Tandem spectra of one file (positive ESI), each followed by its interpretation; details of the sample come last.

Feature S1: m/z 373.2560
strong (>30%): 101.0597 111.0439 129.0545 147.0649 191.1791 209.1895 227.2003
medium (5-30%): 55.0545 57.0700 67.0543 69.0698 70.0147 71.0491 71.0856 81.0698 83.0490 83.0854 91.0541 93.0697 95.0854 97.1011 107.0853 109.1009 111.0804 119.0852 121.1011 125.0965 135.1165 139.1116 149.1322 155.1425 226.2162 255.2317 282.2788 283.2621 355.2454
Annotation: Fragments with one fitting formula: 155.1425 C10H19O+, 149.1322 C11H17+, 147.0649 C6H11O4+, 139.1116 C9H15O+, 135.1165 C10H15+, 129.0545 C6H9O3+, 125.0965 C8H13O+, 121.1011 C9H13+, 119.0852 C9H11+, 111.0804 C7H11O+, 111.0439 C6H7O2+, 109.1009 C8H13+, 107.0853 C8H11+, 101.0597 C5H9O2+, 97.1011 C7H13+, 95.0854 C7H11+, 93.0697 C7H9+, 91.0541 C7H7+, 83.0854 C6H11+, 83.0490 C5H7O+, 81.0698 C6H9+, 71.0856 C5H11+, 71.0491 C4H7O+, 69.0698 C5H9+, 67.0543 C5H7+, 57.0700 C4H9+, 55.0545 C4H7+. Candidate ion formulas, none certain: C18H38NaO6+ 0.13. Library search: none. Elutes at 6.3 min.

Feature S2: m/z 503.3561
strong (>30%): 503.3567 [C25H52NaO8+ (precursor)]
medium (5-30%): 89.0596 [C4H9O2+] 133.0858 [C6H13O3+] 407.3362 [C22H47O6+ (C3H5NaO2 lost)]
weak (<5%): 57.0701 [C4H9+] 71.0855 [C5H11+] 73.0648 [C4H9O+] 83.0853 [C6H11+] 85.1011 [C6H13+] 87.0439 [C4H7O2+] 97.1013 [C7H13+] 103.0388 [C4H7O3+] 125.0961 [C8H13O+] 130.0863 177.1120 [C8H17O4+] 227.1274 [C12H19O4+] 239.1487 [C10H23O6+] 257.2476 [C16H33O2+]
Annotation: Tentative composition C25H52NaO8+. Another ion of the same compound would help confirm this. (p = 0.62). Elutes at 6.7 min.

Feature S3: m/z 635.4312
strong (>30%): 635.4331 [C31H64NaO11+ (precursor)]
medium (5-30%): 89.0596 [C4H9O2+] 133.0858 [C6H13O3+] 436.2680
weak (<5%): 57.0701 [C4H9+] 71.0855 [C5H11+] 73.0646 [C4H9O+] 85.1011 [C6H13+] 87.0439 [C4H7O2+] 130.0860 177.1120 [C8H17O4+] 184.0728 436.7693 539.4142 [C28H59O9+ (C3H5NaO2 lost)] 556.4415
Annotation: Tentative composition C31H64NaO11+. Another ion of the same compound would help confirm this. (p = 0.55). Elutes at 6.8 min.

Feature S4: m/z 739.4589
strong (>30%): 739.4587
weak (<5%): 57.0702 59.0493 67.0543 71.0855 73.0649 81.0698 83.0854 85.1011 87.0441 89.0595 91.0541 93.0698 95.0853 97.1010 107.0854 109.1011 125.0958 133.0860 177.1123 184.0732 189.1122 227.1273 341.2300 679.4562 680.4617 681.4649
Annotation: Fragments with one fitting formula: 133.0860 C6H13O3+, 125.0958 C8H13O+, 109.1011 C8H13+, 107.0854 C8H11+, 97.1010 C7H13+, 95.0853 C7H11+, 93.0698 C7H9+, 91.0541 C7H7+, 89.0595 C4H9O2+, 87.0441 C4H7O2+, 85.1011 C6H13+, 83.0854 C6H11+, 81.0698 C6H9+, 73.0649 C4H9O+, 71.0855 C5H11+, 67.0543 C5H7+, 59.0493 C3H7O+, 57.0702 C4H9+. No confident formula. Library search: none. Elutes at 6.9 min.

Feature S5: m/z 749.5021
strong (>30%): 71.0855 [C5H11+] 87.0439 [C4H7O2+] 89.0595 [C4H9O2+] 133.0857 [C6H13O3+]
medium (5-30%): 57.0701 [C4H9+] 85.1010 [C6H13+] 121.0646 [C8H9O+] 130.0861 131.0701 [C6H11O3+] 147.0802 [C10H11O+] 165.0908 [C10H13O2+] 177.1120 [C8H17O4+] 247.2052 [C17H27O+] 291.2314 [C19H31O2+]
weak (<5%): 149.0959 [C10H13O+] 175.0966 [C8H15O4+]
Annotation: Tentatively CCCCCCCCCc1ccc(OCCOCCOCCOCCOCCOCCOCCOCCOCCOCCOCCOCCO)cc1 or a related isomer (C39H72O13, [M+H]+). (p = 0.52). Elutes at 7.0 min.
Chance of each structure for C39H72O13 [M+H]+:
CCCCCCCCCc1ccc(OCCOCCOCCOCCOCCOCCOCCOCCOCCOCCOCCOCCO)cc1: 0.38
none of these: 0.62

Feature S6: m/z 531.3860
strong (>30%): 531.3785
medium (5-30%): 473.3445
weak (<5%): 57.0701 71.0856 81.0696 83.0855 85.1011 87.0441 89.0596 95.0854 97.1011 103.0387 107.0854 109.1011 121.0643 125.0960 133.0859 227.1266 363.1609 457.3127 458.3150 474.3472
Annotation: Fragments with one fitting formula: 133.0859 C6H13O3+, 125.0960 C8H13O+, 121.0643 C8H9O+, 103.0387 C4H7O3+, 89.0596 C4H9O2+, 87.0441 C4H7O2+, 85.1011 C6H13+, 83.0855 C6H11+, 81.0696 C6H9+, 71.0856 C5H11+, 57.0701 C4H9+. No confident formula. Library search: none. Elutes at 7.3 min.

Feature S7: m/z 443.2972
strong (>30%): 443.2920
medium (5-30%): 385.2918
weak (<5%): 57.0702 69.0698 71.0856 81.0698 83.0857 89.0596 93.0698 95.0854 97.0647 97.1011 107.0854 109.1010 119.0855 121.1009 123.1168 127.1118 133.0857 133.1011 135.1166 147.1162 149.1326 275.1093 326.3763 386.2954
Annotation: Fragments with one fitting formula: 149.1326 C11H17+, 147.1162 C11H15+, 135.1166 C10H15+, 133.1011 C10H13+, 133.0857 C6H13O3+, 127.1118 C8H15O+, 123.1168 C9H15+, 121.1009 C9H13+, 119.0855 C9H11+, 109.1010 C8H13+, 107.0854 C8H11+, 97.1011 C7H13+, 97.0647 C6H9O+, 95.0854 C7H11+, 93.0698 C7H9+, 89.0596 C4H9O2+, 83.0857 C6H11+, 81.0698 C6H9+, 71.0856 C5H11+, 69.0698 C5H9+, 57.0702 C4H9+. Candidate ion formulas, none certain: C22H44NaO7+ 0.08. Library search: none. Elutes at 7.3 min.

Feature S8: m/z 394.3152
strong (>30%): 57.0701 [C4H9+] 71.0855 [C5H11+] 85.1011 [C6H13+] 87.0440 [C4H7O2+] 89.0596 [C4H9O2+] 103.0389 [C4H7O3+] 133.0858 [C6H13O3+] 163.0962 [C7H15O4+] 195.1226 [C8H19O5+] 377.3250
medium (5-30%): 59.0494 [C3H7O+] 77.0596 [C3H9O2+] 99.1167 [C7H15+] 103.0752 [C5H11O2+] 107.0702 [C4H11O3+] 130.0861 147.1013 [C7H15O3+] 151.0963 [C6H15O4+] 177.1119 [C8H17O4+] 191.0910 [C8H15O5+] 209.1017 [C8H17O6+] 257.2473 [C16H33O2+] 377.2863 378.3288
weak (<5%): 69.0698 [C5H9+]
Annotation: Likely formula C20H40O6 ([M+NH4]+, ion C20H44NO6+). (p = 0.90). Elutes at 7.3 min.
Chance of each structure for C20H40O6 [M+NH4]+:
2-[2-[2-(2-dodecoxyethoxy)ethoxy]ethoxy]acetic acid, CCCCCCCCCCCCOCCOCCOCCOCC(=O)O: 0.37
none of these: 0.63

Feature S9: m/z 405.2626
strong (>30%): 57.0701 [C4H9+] 71.0855 [C5H11+] 85.1011 [C6H13+] 113.0959 [C7H13O+] 149.0231 [C8H5O3+]
medium (5-30%): 87.0439 [C4H7O2+] 89.0596 95.0854 [C7H11+] 109.1011 [C8H13+] 127.1116 [C8H15O+] 133.0858 163.0965 [C7H15O4+]
weak (<5%): 103.0389 [C4H7O3+]
Annotation: Tentative composition C24H37O5+. (p = 0.68). Elutes at 7.9 min.

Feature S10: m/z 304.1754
strong (>30%): 113.0595 [C6H9O2+]
medium (5-30%): 91.0541 [C7H7+] 212.2370
Annotation: Tentatively C=C(C)C(=O)OCCOCCOCCOC(=O)C(=C)C or a related isomer (C14H22O6, [M+NH4]+). Likely class: Carboxylic acids and derivatives. (p = 0.52). Elutes at 8.5 min.
Chance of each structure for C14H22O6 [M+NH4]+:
C=C(C)C(=O)OCCOCCOCCOC(=O)C(=C)C: 0.44
none of these: 0.56

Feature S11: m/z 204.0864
strong (>30%): 126.0548 [C6H8NO2+ (C2H6O3 lost)] 149.0231 204.0867 [C8H14NO5+ (precursor)]
medium (5-30%): 57.0701 [C4H9+] 60.0446 [C2H6NO+] 84.0443 [C4H6NO+] 85.0280 [C4H5O2+] 96.0443 [C5H6NO+] 97.0284 [C5H5O2+] 111.0438 [C6H7O2+ (C2H7NO3 lost)] 113.9635 114.0548 [C5H8NO2+ (C3H6O3 lost)] 138.0546 [C7H8NO2+ (CH6O3 lost)] 144.0655 [C6H10NO3+ (C2H4O2 lost)] 154.9904 163.0975 168.0654 [C8H10NO3+ (2 H2O lost)] 186.0759 [C8H12NO4+ (H2O lost)]
weak (<5%): 110.0601 [C6H8NO+ (C2H6O4 lost)]
Annotation: Ion formula C8H14NO5+; adduct and structure open. (p = 1.00). Elutes at 9.0 min.

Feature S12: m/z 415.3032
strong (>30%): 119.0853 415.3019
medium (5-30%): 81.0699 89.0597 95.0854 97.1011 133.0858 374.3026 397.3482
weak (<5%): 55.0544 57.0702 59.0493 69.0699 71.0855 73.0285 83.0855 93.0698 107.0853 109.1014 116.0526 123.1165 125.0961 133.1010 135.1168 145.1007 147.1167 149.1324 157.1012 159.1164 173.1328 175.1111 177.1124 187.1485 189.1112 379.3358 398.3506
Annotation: Fragments with one fitting formula: 149.1324 C11H17+, 147.1167 C11H15+, 135.1168 C10H15+, 133.1010 C10H13+, 133.0858 C6H13O3+, 125.0961 C8H13O+, 123.1165 C9H15+, 119.0853 C9H11+, 109.1014 C8H13+, 107.0853 C8H11+, 97.1011 C7H13+, 95.0854 C7H11+, 93.0698 C7H9+, 89.0597 C4H9O2+, 83.0855 C6H11+, 81.0699 C6H9+, 73.0285 C3H5O2+, 71.0855 C5H11+, 69.0699 C5H9+, 59.0493 C3H7O+, 57.0702 C4H9+, 55.0544 C4H7+. No confident formula. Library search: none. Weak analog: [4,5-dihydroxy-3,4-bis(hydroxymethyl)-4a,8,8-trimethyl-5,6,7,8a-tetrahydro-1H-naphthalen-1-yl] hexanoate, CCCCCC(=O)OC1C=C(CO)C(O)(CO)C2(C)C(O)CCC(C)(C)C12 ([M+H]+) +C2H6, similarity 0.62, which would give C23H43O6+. Elutes at 9.2 min.

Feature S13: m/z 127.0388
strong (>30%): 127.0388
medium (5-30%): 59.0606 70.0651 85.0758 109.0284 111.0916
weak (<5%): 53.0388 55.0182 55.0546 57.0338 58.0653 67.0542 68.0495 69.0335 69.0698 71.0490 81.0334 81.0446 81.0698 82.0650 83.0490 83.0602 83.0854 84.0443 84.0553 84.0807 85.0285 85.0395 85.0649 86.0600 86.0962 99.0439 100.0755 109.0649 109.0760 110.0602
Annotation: Losses from the precursor: H2O to 109.0284, CO to 99.0439, CH2O2 to 81.0334, C2H2O3 to 53.0388. Fragments with one fitting formula: 109.0284 C6H5O2+, 99.0439 C5H7O2+, 85.0395 C3H5N2O+, 81.0446 C4H5N2+, 81.0334 C5H5O+, 71.0490 C4H7O+, 69.0335 C4H5O+, 55.0546 C4H7+, 55.0182 C3H3O+, 53.0388 C4H5+. No confident formula. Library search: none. Elutes at 9.2 min.

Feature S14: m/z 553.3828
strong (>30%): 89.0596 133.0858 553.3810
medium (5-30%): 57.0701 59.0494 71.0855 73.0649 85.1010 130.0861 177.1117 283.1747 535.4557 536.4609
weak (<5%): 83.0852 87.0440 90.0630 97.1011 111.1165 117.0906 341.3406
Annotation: Fragments with one fitting formula: 133.0858 C6H13O3+, 130.0861 C6H12NO2+, 97.1011 C7H13+, 89.0596 C4H9O2+, 85.1010 C6H13+, 83.0852 C6H11+, 73.0649 C4H9O+, 71.0855 C5H11+, 59.0494 C3H7O+, 57.0701 C4H9+. Candidate ion formulas, none certain: C30H53N2O7+ 0.09. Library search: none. Elutes at 9.4 min.

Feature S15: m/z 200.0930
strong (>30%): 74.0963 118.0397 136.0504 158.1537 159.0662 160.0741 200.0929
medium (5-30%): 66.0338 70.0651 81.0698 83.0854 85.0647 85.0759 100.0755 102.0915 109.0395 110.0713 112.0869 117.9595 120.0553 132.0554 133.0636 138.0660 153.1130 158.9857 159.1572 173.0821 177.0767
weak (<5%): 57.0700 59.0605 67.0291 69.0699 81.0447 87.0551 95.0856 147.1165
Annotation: Tentative composition C10H10N5+. Elutes at 10.1 min.

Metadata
Source given for the study: built environment
Instrument: Q Exactive
Material: linoleum surface swab
Extract: 50% ethanol
Method: C18 positive ESI Q Exactive Plus
Surface location: floor_Lab
Setting: research building
Study: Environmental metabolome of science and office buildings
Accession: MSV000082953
